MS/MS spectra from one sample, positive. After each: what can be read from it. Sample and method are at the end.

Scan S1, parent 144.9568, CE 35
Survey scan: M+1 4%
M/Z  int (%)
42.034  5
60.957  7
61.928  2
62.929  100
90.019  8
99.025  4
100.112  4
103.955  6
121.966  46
Likely inorganic or metal-containing ion. Retention time: 13.1 min.

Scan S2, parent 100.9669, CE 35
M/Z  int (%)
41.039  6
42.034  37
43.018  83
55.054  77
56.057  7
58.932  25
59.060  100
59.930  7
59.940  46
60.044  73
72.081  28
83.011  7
No formula scored well. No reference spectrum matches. The spectrum may be mixed. Retention time: 13.1 min.

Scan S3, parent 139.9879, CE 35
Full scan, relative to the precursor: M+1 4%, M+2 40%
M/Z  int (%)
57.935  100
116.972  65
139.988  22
Likely inorganic or metal-containing ion. Retention time: 13.1 min.

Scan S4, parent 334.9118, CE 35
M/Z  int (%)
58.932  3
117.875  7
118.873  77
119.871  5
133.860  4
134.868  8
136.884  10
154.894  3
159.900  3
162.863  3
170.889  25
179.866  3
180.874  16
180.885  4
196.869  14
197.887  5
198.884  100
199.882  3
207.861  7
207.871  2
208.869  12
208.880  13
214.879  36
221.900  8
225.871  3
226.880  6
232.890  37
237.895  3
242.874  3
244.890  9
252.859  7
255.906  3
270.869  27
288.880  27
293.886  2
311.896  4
Likely inorganic or metal-containing ion. Retention time: 13.1 min.

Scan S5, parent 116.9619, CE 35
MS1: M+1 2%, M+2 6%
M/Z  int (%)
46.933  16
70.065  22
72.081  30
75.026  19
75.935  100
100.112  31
No formula scored well. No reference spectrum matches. Retention time: 13.1 min.

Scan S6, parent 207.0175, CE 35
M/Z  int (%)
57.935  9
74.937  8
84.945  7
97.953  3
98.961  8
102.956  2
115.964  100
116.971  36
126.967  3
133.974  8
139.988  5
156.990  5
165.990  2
Likely inorganic or metal-containing ion. Retention time: 13.1 min.

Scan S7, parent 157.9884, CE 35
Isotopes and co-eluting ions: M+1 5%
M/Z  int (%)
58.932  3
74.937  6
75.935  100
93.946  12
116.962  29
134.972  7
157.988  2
Likely inorganic or metal-containing ion. Retention time: 13.1 min.

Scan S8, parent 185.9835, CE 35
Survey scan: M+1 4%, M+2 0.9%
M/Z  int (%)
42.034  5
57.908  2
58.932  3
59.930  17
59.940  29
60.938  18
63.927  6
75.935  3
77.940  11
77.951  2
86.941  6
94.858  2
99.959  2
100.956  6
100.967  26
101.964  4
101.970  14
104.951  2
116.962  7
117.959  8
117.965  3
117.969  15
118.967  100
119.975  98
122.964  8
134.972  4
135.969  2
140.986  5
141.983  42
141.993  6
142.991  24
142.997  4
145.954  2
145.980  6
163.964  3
Likely inorganic or metal-containing ion. Retention time: 13.1 min.

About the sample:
Organism or sample type: Homo sapiens
Mass spectrometer: Thermo Orbitrap Fusion Lumos Tribrid
Sample: method: reversed-phase positive; clinical group: leukemia, long-term responder to CD19 CAR T therapy; time: day 28 after CAR T infusion; material: bone marrow serum; treatment: CD19 CAR T cell therapy; sample source: Bone marrow serum
Dataset: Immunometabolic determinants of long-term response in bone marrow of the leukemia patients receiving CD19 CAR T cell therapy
